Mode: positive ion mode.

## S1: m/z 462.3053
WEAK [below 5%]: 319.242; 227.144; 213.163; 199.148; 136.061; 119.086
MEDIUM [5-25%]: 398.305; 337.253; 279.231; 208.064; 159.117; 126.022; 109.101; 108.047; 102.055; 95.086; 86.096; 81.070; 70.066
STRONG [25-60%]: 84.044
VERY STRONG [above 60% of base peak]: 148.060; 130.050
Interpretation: Likely formula C23H43NO8 ([M+H]+, ion C23H44NO8+). tR 3.9 min.
Ranked candidates for C23H43NO8 [M+H]+: 15% O=C(O)CCC(NC(=O)CCCCCCCC(O)C(O)CCCCCCCCO)C(=O)O (in silico); 85% other
Fragment ions: 70.066 C4H8N+; 81.070 C6H9+; 84.044 C4H6NO+; 86.096 C5H12N+; 95.086 C7H11+; 102.055 C4H8NO2+; 109.101 C8H13+; 130.050 C5H8NO3+; 148.060 C5H10NO4+; 159.117 C12H15+; 279.231 C18H31O2+

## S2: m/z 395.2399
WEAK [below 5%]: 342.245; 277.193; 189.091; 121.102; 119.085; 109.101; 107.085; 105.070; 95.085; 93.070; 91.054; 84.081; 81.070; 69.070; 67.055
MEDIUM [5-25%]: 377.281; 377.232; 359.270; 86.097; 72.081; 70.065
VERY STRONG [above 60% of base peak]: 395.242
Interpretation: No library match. No formula scored well. Low-mass fragments fit 121.102 C9H13+, 119.085 C9H11+, 109.101 C8H13+, 107.085 C8H11+, 105.070 C8H9+, 95.085 C7H11+, 93.070 C7H9+, 91.054 C7H7+, 86.097 C5H12N+, 84.081 C5H10N+, 81.070 C6H9+, 72.081 C4H10N+, 70.065 C4H8N+, 69.070 C5H9+, 67.055 C5H7+. Commonly read as 86.097 (leucine or isoleucine immonium), 84.081 (lysine or pipecolate immonium), 70.065 (proline immonium), though other structures fit. tR 3.9 min.

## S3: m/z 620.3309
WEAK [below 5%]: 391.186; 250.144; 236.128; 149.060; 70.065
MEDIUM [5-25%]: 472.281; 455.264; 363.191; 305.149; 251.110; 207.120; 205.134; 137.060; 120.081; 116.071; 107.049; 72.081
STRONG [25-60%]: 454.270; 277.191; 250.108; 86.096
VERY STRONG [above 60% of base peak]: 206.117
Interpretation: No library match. No formula scored well. Low-mass fragments fit 120.081 C8H10N+, 116.071 C5H10NO2+, 107.049 C7H7O+, 86.096 C5H12N+, 72.081 C4H10N+. Commonly read as 86.096 (leucine or isoleucine immonium), though other structures fit. tR 3.9 min.

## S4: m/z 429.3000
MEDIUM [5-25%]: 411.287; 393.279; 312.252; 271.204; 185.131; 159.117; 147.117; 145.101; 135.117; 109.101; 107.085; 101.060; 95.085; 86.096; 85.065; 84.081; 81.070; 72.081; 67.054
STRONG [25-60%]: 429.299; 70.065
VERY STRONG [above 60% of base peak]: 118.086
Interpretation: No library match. No formula scored well. Mass differences fit 2 H2O to 393.279. Low-mass fragments fit 159.117 C12H15+, 147.117 C11H15+, 145.101 C11H13+, 135.117 C10H15+, 118.086 C5H12NO2+, 109.101 C8H13+, 107.085 C8H11+, 101.060 C5H9O2+, 95.085 C7H11+, 86.096 C5H12N+, 85.065 C5H9O+, 84.081 C5H10N+, 81.070 C6H9+, 72.081 C4H10N+, 70.065 C4H8N+, 67.054 C5H7+. Commonly read as 84.081 (lysine or pipecolate immonium), 70.065 (proline immonium), though other structures fit. tR 3.9 min.

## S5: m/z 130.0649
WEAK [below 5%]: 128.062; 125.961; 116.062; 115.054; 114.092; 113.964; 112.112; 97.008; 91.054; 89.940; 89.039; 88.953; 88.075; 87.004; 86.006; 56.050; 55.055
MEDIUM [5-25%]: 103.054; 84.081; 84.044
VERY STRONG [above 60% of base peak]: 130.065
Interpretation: Ion formula probably C9H8N+. tR 3.9 min.

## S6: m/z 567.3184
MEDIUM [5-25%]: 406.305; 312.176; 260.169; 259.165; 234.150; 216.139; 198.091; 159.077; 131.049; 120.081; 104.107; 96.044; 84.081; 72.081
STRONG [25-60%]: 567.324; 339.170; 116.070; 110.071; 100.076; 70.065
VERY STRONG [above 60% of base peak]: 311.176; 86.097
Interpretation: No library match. No formula scored well. Low-mass fragments fit 120.081 C8H10N+, 116.070 C5H10NO2+, 110.071 C5H8N3+, 104.107 C5H14NO+, 100.076 C5H10NO+, 96.044 C5H6NO+, 86.097 C5H12N+, 84.081 C5H10N+, 72.081 C4H10N+, 70.065 C4H8N+. Commonly read as 110.071 (histidine immonium), 70.065 (proline immonium), though other structures fit. tR 4.0 min.

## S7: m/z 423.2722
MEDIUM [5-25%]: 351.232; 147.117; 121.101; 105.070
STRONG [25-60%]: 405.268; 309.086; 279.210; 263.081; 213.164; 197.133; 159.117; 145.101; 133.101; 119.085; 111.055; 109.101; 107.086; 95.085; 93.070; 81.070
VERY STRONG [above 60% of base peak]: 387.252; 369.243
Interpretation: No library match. No formula scored well. Mass differences fit 2 H2O to 387.252. Low-mass fragments fit 159.117 C12H15+, 147.117 C11H15+, 145.101 C11H13+, 133.101 C10H13+, 121.101 C9H13+, 119.085 C9H11+, 111.055 C5H7N2O+, 109.101 C8H13+, 107.086 C8H11+, 105.070 C8H9+, 95.085 C7H11+, 93.070 C7H9+, 81.070 C6H9+. tR 4.0 min.

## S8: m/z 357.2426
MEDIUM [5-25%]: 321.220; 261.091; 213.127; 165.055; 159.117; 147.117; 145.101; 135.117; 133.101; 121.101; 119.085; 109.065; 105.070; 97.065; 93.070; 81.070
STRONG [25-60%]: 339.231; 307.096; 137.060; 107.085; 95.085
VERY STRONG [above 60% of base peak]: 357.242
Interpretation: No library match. No formula scored well. Low-mass fragments fit 159.117 C12H15+, 147.117 C11H15+, 145.101 C11H13+, 135.117 C10H15+, 133.101 C10H13+, 121.101 C9H13+, 119.085 C9H11+, 109.065 C7H9O+, 107.085 C8H11+, 105.070 C8H9+, 97.065 C6H9O+, 95.085 C7H11+, 93.070 C7H9+, 81.070 C6H9+. tR 4.0 min.

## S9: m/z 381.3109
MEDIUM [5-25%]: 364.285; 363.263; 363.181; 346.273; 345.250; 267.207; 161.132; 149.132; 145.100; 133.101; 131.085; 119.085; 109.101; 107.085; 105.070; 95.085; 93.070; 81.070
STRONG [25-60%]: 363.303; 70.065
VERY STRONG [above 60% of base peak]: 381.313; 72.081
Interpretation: Ion formula probably C22H41N2O3+. tR 4.0 min.
Fragment ions: 70.065 C4H8N+; 72.081 C4H10N+; 81.070 C6H9+; 93.070 C7H9+; 95.085 C7H11+; 105.070 C8H9+; 107.085 C8H11+; 109.101 C8H13+; 119.085 C9H11+; 131.085 C10H11+; 133.101 C10H13+; 145.100 C11H13+; 149.132 C11H17+; 161.132 C12H17+; 267.207 C15H27N2O2+; 346.273 C22H36NO2+; 364.285 C22H38NO3+; 381.313 C22H41N2O3+ (precursor)

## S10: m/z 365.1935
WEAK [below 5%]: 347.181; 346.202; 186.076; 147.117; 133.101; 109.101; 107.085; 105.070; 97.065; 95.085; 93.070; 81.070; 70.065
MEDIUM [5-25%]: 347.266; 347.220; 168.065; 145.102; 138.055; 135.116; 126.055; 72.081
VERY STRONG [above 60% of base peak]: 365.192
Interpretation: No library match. No formula scored well. Low-mass fragments fit 147.117 C11H15+, 145.102 C11H13+, 138.055 C7H8NO2+, 135.116 C10H15+, 133.101 C10H13+, 126.055 C6H8NO2+, 109.101 C8H13+, 107.085 C8H11+, 105.070 C8H9+, 97.065 C6H9O+, 95.085 C7H11+, 93.070 C7H9+, 81.070 C6H9+, 72.081 C4H10N+, 70.065 C4H8N+. Commonly read as 70.065 (proline immonium), though other structures fit. tR 4.0 min.

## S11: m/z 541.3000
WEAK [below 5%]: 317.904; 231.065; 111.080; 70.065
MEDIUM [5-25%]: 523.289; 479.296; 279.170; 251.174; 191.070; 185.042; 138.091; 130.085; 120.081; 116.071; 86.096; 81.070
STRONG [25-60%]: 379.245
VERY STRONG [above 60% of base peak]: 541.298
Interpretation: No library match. No formula scored well. Mass differences fit H2O to 523.289. Low-mass fragments fit 138.091 C8H12NO+, 120.081 C8H10N+, 116.071 C5H10NO2+, 111.080 C7H11O+, 86.096 C5H12N+, 81.070 C6H9+, 70.065 C4H8N+. Commonly read as 120.081 (phenylalanine immonium), 86.096 (leucine or isoleucine immonium), though other structures fit. tR 4.0 min.

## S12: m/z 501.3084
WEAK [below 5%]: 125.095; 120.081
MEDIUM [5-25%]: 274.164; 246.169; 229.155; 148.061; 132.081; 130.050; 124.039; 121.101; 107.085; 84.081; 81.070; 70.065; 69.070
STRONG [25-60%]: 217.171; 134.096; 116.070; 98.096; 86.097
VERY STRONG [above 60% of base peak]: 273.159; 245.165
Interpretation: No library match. No formula scored well. Low-mass fragments fit 134.096 C9H12N+, 132.081 C9H10N+, 130.050 C5H8NO3+, 124.039 C6H6NO2+, 121.101 C9H13+, 116.070 C5H10NO2+, 107.085 C8H11+, 98.096 C6H12N+, 86.097 C5H12N+, 84.081 C5H10N+, 81.070 C6H9+, 70.065 C4H8N+, 69.070 C5H9+. Commonly read as 86.097 (leucine or isoleucine immonium), 70.065 (proline immonium), though other structures fit. tR 4.0 min.

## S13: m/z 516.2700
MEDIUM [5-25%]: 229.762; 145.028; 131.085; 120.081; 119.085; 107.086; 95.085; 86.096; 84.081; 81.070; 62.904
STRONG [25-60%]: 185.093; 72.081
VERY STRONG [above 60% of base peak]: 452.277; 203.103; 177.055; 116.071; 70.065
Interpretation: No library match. No formula scored well. Low-mass fragments fit 131.085 C10H11+, 120.081 C8H10N+, 119.085 C9H11+, 116.071 C5H10NO2+, 107.086 C8H11+, 95.085 C7H11+, 86.096 C5H12N+, 84.081 C5H10N+, 81.070 C6H9+, 72.081 C4H10N+, 70.065 C4H8N+. Commonly read as 120.081 (phenylalanine immonium), 86.096 (leucine or isoleucine immonium), 84.081 (lysine or pipecolate immonium), though other structures fit. tR 4.0 min.

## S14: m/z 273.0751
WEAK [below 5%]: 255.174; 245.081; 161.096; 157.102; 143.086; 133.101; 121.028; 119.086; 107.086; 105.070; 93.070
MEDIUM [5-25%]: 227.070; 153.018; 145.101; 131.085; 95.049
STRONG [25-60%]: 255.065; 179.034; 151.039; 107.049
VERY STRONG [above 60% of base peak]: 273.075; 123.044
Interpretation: Tentatively BIDD:ER0071, O=C1c2c(O)cc(O)cc2OCC1c1ccc(O)cc1 (C15H12O5, [M+H]+). Class: Isoflavonoids. tR 4.0 min.
Ranked candidates for C15H12O5 [M+H]+: 51% BIDD:ER0071, O=C1c2c(O)cc(O)cc2OCC1c1ccc(O)cc1; 18% 6-Hydroxydihydrodaidzein, O=C1c2cc(O)c(O)cc2OCC1c1ccc(O)cc1; 5% 8-Hydroxydihydrodaidzein, O=C1c2ccc(O)c(O)c2OCC1c1ccc(O)cc1; 4% 7,8-dihydroxy-3-(4-hydroxyphenyl)-3,4-dihydrochromen-2-one, O=C1Oc2c(ccc(O)c2O)CC1c1ccc(O)cc1; 22% other
Fragment ions: 95.049 C6H7O+; 107.049 C7H7O+; 123.044 C7H7O2+; 151.039 C8H7O3+; 153.018 C7H5O4+; 179.034 C9H7O4+; 227.070 C14H11O3+; 255.065 C15H11O4+; 273.075 C15H13O5+ (precursor)

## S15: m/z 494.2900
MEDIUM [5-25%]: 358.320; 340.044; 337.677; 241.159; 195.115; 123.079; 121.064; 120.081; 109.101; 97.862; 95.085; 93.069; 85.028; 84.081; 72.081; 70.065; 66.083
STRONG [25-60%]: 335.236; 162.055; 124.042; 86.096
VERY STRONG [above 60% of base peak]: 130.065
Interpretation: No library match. No formula scored well. Low-mass fragments fit 130.065 C9H8N+, 120.081 C8H10N+, 109.101 C8H13+, 95.085 C7H11+, 93.069 C7H9+, 86.096 C5H12N+, 85.028 C4H5O2+, 84.081 C5H10N+, 72.081 C4H10N+, 70.065 C4H8N+. Commonly read as 130.065 (indole methylene), 86.096 (leucine or isoleucine immonium), 84.081 (lysine or pipecolate immonium), though other structures fit. tR 4.0 min.

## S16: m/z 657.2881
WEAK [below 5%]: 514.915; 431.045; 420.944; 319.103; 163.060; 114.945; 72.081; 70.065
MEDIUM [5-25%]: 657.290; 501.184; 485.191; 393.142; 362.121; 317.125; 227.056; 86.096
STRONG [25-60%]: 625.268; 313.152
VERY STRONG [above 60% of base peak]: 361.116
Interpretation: Likely formula C34H42N4O8 ([M+Na]+, ion C34H42N4NaO8+). Class: Tetrapyrroles and derivatives. tR 4.0 min.
Ranked candidates for C34H42N4O8 [M+Na]+: 16% CCC1=C(C)C(Cc2[nH]c(C3c4[nH]c(CC5NC(=O)C(C)=C5CCO)c(C)c4C(=O)C3C(=O)OC)c(CCC(=O)O)c2C)NC1=O (in silico); 84% other
Fragment ions: 70.065 C4H8N+; 86.096 C5H12N+; 163.060 C6H11O5+; 313.152 C16H22N2NaO3+; 319.103 C14H15N4O5+; 361.116 C19H18N2NaO4+; 657.290 C34H42N4NaO8+ (precursor)

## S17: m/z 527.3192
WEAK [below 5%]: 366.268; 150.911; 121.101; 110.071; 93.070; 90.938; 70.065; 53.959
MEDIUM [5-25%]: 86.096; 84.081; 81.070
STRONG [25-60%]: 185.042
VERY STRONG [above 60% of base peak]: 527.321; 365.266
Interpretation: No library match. No formula scored well. Mass differences fit C6H10O5 to 365.266. Low-mass fragments fit 86.096 C5H12N+, 84.081 C5H10N+, 81.070 C6H9+. Commonly read as 86.096 (leucine or isoleucine immonium), though other structures fit. tR 4.0 min.

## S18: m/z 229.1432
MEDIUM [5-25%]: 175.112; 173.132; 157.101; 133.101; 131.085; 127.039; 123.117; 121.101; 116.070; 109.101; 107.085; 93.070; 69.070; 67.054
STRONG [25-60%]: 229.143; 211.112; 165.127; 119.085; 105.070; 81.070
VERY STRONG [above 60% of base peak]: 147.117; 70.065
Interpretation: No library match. No formula scored well. Mass differences fit 3 H2O to 175.112, CH2O2 + H2O to 165.127. Low-mass fragments fit 127.039 C6H7O3+, 123.117 C9H15+, 121.101 C9H13+, 109.101 C8H13+, 107.085 C8H11+, 93.070 C7H9+, 81.070 C6H9+, 70.065 C4H8N+, 69.070 C5H9+, 67.054 C5H7+. Commonly read as 70.065 (proline immonium), though other structures fit. tR 4.0 min.

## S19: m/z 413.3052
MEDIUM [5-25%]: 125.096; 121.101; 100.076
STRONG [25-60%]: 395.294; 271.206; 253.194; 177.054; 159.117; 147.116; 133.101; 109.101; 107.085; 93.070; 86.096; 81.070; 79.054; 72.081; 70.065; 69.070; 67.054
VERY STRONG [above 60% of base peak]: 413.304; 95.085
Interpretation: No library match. No formula scored well. Low-mass fragments fit 159.117 C12H15+, 147.116 C11H15+, 133.101 C10H13+, 125.096 C8H13O+, 121.101 C9H13+, 109.101 C8H13+, 107.085 C8H11+, 100.076 C5H10NO+, 95.085 C7H11+, 93.070 C7H9+, 86.096 C5H12N+, 81.070 C6H9+, 79.054 C6H7+, 72.081 C4H10N+, 70.065 C4H8N+, 69.070 C5H9+, 67.054 C5H7+. Commonly read as 86.096 (leucine or isoleucine immonium), 70.065 (proline immonium), though other structures fit. tR 4.1 min.

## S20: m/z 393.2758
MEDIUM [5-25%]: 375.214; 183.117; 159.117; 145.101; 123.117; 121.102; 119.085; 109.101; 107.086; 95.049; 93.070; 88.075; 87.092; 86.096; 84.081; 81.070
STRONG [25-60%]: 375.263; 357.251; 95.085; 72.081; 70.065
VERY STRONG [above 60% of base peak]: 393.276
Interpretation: Ion formula probably C22H37N2O4+. tR 4.1 min.
Fragment ions: 70.065 C4H8N+; 72.081 C4H10N+; 81.070 C6H9+; 84.081 C5H10N+; 86.096 C5H12N+; 87.092 C4H11N2+; 88.075 C4H10NO+; 93.070 C7H9+; 95.049 C6H7O+; 95.085 C7H11+; 107.086 C8H11+; 109.101 C8H13+; 119.085 C9H11+; 121.102 C9H13+; 123.117 C9H15+; 145.101 C11H13+; 159.117 C12H15+; 183.117 C14H15+; 375.263 C22H35N2O3+; 393.276 C22H37N2O4+ (precursor)

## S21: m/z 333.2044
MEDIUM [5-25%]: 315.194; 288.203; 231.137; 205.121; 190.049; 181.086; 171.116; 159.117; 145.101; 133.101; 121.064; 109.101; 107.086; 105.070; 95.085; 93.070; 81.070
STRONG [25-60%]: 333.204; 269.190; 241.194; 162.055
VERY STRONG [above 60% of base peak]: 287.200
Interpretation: Likely formula C20H28O4 ([M+H]+, ion C20H29O4+). tR 4.1 min.
Ranked candidates for C20H28O4 [M+H]+: 11% pinusolidic acid, C=C1CCC2C(C)(C(=O)O)CCCC2(C)C1CCC1=CCOC1=O; 89% other
Fragment ions: 81.070 C6H9+; 93.070 C7H9+; 95.085 C7H11+; 105.070 C8H9+; 107.086 C8H11+; 109.101 C8H13+; 121.064 C8H9O+; 133.101 C10H13+; 145.101 C11H13+; 159.117 C12H15+; 181.086 C10H13O3+; 205.121 C13H17O2+; 231.137 C15H19O2+; 241.194 C18H25+; 269.190 C19H25O+; 287.200 C19H27O2+; 315.194 C20H27O3+; 333.204 C20H29O4+ (precursor)

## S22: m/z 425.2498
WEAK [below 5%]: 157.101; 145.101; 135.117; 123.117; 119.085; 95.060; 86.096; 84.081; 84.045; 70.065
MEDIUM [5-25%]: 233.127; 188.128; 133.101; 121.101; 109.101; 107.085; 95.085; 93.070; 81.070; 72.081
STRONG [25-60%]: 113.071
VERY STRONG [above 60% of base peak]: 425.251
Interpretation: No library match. Formula candidates: C19H33N6O5+ 0.21. Low-mass fragments fit 157.101 C12H13+, 145.101 C11H13+, 135.117 C10H15+, 133.101 C10H13+, 123.117 C9H15+, 121.101 C9H13+, 119.085 C9H11+, 113.071 C5H9N2O+, 109.101 C8H13+, 107.085 C8H11+, 95.085 C7H11+, 95.060 C5H7N2+, 93.070 C7H9+, 86.096 C5H12N+, 84.081 C5H10N+, 84.045 C4H6NO+, 81.070 C6H9+, 72.081 C4H10N+, 70.065 C4H8N+. tR 4.1 min.

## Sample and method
Organism: Homo sapiens
Mass spectrometer: Q Exactive
Preparation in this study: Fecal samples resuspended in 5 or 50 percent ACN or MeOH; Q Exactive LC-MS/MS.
Material: feces
Extract: 50% acetonitrile
Data set: Fecal characterization test dataset
